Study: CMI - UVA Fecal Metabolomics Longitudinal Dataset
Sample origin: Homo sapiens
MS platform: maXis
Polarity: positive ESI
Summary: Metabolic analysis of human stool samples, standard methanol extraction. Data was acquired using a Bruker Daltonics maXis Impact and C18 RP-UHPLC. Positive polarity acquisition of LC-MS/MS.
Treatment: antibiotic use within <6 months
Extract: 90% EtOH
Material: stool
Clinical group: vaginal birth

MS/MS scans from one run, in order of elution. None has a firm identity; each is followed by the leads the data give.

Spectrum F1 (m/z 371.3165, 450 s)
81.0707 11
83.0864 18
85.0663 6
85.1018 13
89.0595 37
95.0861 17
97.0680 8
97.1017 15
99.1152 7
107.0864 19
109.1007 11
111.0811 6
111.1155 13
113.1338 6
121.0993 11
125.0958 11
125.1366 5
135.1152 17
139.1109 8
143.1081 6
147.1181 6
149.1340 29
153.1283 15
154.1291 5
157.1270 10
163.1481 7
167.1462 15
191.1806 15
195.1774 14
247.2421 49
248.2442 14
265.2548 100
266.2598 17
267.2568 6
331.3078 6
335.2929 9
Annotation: Best ion formula, uncertain: C22H43O4+. A better scan would help confirm this.

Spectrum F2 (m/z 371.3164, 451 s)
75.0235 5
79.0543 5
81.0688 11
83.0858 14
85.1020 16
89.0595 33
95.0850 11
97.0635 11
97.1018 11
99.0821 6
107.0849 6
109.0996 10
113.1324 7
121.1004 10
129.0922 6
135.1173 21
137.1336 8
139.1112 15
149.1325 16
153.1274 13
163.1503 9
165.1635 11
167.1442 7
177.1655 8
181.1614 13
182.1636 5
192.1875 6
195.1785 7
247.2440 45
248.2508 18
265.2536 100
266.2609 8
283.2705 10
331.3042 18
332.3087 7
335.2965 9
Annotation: Ion C22H43O4+, likely [M+H]+ of C22H42O4; structure open.
Peak assignments: 79.0543 = C6H7+; 83.0858 = C6H11+; 85.1020 = C6H13+; 95.0850 = C7H11+; 97.1018 = C7H13+; 107.0849 = C8H11+; 113.1324 = C8H17+; 121.1004 = C9H13+; 135.1173 = C10H15+; 137.1336 = C10H17+; 139.1112 = C9H15O+; 149.1325 = C11H17+; 153.1274 = C10H17O+; 165.1635 = C12H21+; 265.2536 = C18H33O+

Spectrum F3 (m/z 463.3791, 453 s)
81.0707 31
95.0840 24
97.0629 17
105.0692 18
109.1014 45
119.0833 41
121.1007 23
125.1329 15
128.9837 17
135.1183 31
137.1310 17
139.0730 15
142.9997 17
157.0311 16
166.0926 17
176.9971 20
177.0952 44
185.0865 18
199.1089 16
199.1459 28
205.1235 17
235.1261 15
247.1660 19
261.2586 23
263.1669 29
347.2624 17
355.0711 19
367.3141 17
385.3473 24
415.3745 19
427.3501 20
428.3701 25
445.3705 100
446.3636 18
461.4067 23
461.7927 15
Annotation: Best ion formula, uncertain: C29H51O4+. Much of the strong signal is not assigned to this ion.
